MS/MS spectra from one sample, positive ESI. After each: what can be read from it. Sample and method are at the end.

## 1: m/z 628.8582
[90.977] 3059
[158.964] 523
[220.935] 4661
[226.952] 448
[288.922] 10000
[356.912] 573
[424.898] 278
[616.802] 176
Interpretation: Reads as inorganic or metal-containing ion. Retention 35 s.

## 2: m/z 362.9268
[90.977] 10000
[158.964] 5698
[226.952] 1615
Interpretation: Probably not a sample metabolite as such: salt cluster ion, C5H5O10Na6+. Retention 35 s.

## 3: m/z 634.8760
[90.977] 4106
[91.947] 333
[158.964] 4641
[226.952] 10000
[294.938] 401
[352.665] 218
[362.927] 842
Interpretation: Reads as inorganic or metal-containing ion. Retention 35 s.

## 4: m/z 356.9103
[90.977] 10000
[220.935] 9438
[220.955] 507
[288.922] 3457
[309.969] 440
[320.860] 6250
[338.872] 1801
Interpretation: Reads as inorganic or metal-containing ion. Retention 36 s.

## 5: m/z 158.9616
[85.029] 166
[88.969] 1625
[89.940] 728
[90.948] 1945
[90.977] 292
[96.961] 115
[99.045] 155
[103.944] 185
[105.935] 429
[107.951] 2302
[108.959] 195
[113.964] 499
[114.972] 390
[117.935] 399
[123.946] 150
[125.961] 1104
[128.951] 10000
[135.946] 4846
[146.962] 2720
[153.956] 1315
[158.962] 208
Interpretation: Reads as inorganic or metal-containing ion. Retention 37 s.

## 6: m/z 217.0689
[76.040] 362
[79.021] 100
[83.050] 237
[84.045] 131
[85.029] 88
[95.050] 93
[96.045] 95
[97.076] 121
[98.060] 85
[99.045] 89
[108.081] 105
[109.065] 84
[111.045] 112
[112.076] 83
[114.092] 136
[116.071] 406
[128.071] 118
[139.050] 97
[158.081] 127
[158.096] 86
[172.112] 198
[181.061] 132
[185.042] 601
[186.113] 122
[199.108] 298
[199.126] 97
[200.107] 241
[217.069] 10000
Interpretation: The ion is C7H14NaO6+. A better scan would help confirm this. Retention 38 s.

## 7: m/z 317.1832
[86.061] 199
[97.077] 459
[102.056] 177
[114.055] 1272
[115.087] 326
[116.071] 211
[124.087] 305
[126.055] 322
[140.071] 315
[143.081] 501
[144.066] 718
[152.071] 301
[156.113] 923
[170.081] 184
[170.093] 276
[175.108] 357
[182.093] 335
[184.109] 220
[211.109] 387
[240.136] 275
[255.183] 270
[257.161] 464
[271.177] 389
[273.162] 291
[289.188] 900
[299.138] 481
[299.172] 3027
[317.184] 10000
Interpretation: Ion formula probably C13H25N4O5+. A better scan would help confirm this. Retention 38 s.
Peak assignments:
  86.061 C4H8NO+
  97.077 C5H9N2+
  102.056 C4H8NO2+
  114.055 C5H8NO2+
  115.087 C5H11N2O+
  116.071 C5H10NO2+
  124.087 C6H10N3+
  126.055 C6H8NO2+
  140.071 C7H10NO2+
  143.081 C6H11N2O2+
  144.066 C6H10NO3+
  152.071 C8H10NO2+
  156.113 C7H14N3O+
  170.093 C7H12N3O2+
  175.108 C7H15N2O3+
  182.093 C8H12N3O2+
  184.109 C8H14N3O2+
  211.109 C10H15N2O3+
  240.136 C11H18N3O3+ (C2H7NO2 lost)
  255.183 C12H23N4O2+ (CH2O3 lost)
  271.177 C12H23N4O3+ (CH2O2 lost)
  289.188 C12H25N4O4+ (CO lost)
  299.172 C13H23N4O4+ (H2O lost)
  317.184 precursor
Ranked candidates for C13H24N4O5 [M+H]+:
  0.10 Leu-Gly-Gln, CC(C)CC(N)C(=O)NCC(=O)NC(CCC(N)=O)C(=O)O
  0.08 Gly-Leu-Gln, CC(C)CC(NC(=O)CN)C(=O)NC(CCC(N)=O)C(=O)O
  0.05 Gly-Ile-Gln, CCC(C)C(NC(=O)CN)C(=O)NC(CCC(N)=O)C(=O)O
  0.03 Ile-Gly-Gln, CCC(C)C(N)C(=O)NCC(=O)NC(CCC(N)=O)C(=O)O
  0.03 Val-Ala-Gln, CC(NC(=O)C(N)C(C)C)C(=O)NC(CCC(N)=O)C(=O)O
  0.71 other

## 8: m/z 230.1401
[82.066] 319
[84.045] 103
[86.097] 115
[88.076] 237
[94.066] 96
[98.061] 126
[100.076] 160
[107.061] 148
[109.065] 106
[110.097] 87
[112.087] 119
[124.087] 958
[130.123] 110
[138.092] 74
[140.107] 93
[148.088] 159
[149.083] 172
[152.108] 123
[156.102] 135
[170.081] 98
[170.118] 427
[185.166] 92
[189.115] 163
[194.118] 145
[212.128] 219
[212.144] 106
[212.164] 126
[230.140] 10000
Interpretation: The ion is C12H16N5+. Class: Diazines. A better scan would help confirm this. Retention 38 s.
Peak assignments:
  82.066 C5H8N+
  86.097 C5H12N+
  94.066 C6H8N+
  107.061 C6H7N2+
  110.097 C7H12N+
  112.087 C5H10N3+
  124.087 C6H10N3+
  148.088 C8H10N3+ (C4H6N2 lost)
  149.083 C7H9N4+ (C5H7N lost)
  189.115 C10H13N4+ (C2H3N lost)
  230.140 precursor

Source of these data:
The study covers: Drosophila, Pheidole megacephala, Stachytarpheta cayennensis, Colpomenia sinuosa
Mass spectrometer: Q Exactive
Sample: material: seawater dissolved organic matter; extract: methanol (100%); latitude and longitude as deposited: 21.64 N, 158.07 W; method: C18 reverse phase, positive mode, Q Exactive
Data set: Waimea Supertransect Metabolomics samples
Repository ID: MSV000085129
